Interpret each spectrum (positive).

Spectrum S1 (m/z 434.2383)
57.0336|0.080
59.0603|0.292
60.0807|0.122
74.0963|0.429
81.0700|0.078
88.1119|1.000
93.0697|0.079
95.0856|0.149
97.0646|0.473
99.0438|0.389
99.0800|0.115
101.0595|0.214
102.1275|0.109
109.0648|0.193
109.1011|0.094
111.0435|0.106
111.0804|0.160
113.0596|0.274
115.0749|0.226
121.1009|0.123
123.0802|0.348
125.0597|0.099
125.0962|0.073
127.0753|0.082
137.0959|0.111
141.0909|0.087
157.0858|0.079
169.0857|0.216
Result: Best ion formula, uncertain: C20H36NO9+. (p = 0.53) The spectrum may be mixed. tR 12 s. Collision energy 30.
Fragment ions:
169.0857 = C9H13O3+
157.0858 = C8H13O3+
141.0909 = C8H13O2+
137.0959 = C9H13O+
127.0753 = C7H11O2+
125.0962 = C8H13O+
125.0597 = C7H9O2+
123.0802 = C8H11O+
121.1009 = C9H13+
115.0749 = C6H11O2+
113.0596 = C6H9O2+
111.0804 = C7H11O+
111.0435 = C6H7O2+
109.1011 = C8H13+
109.0648 = C7H9O+
102.1275 = C6H16N+
101.0595 = C5H9O2+
99.0800 = C6H11O+
99.0438 = C5H7O2+
97.0646 = C6H9O+
95.0856 = C7H11+
93.0697 = C7H9+
88.1119 = C5H14N+
81.0700 = C6H9+
74.0963 = C4H12N+
60.0807 = C3H10N+
57.0336 = C3H5O+

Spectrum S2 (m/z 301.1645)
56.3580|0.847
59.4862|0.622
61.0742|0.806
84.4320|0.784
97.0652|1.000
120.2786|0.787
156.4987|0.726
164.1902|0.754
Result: Best ion formula, uncertain: C15H25O6+. A better scan would help confirm this. Much of the strong signal is not assigned to this ion. tR 12 s. Collision energy 30.

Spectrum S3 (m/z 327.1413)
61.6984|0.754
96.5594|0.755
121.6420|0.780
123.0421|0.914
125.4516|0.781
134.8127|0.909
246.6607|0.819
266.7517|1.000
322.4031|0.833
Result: Best ion formula, uncertain: C14H24NaO7+. This ion alone may not settle the call. Much of the strong signal is not assigned to this ion. The spectrum may be mixed. tR 12 s. Collision energy 30.

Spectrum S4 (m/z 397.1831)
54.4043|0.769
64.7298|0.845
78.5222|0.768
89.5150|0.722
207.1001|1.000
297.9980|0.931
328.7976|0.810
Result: Best ion formula, uncertain: C18H30NaO8+. This ion alone may not settle the call. Much of the strong signal is not assigned to this ion. tR 12 s. Collision energy 30.

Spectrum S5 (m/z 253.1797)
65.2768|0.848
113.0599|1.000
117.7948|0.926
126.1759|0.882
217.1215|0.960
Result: Composition C15H25O3+; not identified further. A better scan would help confirm this. Much of the strong signal is not assigned to this ion. The spectrum may be mixed. tR 12 s. Collision energy 30.

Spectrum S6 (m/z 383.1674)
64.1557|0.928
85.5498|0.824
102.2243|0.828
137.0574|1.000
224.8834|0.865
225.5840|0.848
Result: Best ion formula, uncertain: C17H28NaO8+. This ion alone may not settle the call. Much of the strong signal is not assigned to this ion. The spectrum may be mixed. tR 12 s. Collision energy 30.

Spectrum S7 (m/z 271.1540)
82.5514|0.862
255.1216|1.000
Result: Best ion formula, uncertain: C14H23O5+. A better scan would help confirm this. (p = 0.89) The spectrum may be mixed. tR 12 s. Collision energy 30.
Fragment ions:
255.1216 = C13H19O5+ loss of CH4

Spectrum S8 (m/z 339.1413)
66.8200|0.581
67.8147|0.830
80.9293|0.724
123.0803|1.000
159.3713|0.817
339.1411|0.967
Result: Best ion formula, uncertain: C15H24NaO7+. A better scan would help confirm this. Much of the strong signal is not assigned to this ion. The spectrum may be mixed. tR 12 s. Collision energy 30.

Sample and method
Organism: Caenorhabditis elegans
Mass spectrometer: Thermo Orbitrap ID-X Tribrid
Study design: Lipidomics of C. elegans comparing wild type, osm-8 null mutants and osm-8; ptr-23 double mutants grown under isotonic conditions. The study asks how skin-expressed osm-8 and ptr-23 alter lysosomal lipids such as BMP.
Time: day 1 adult
Method: positive mode lipidomics, C18
Medium: NGM plates with OP50, 51 mM NaCl
Material: whole worms (day 1 adults)
Genotype: wild type
Title: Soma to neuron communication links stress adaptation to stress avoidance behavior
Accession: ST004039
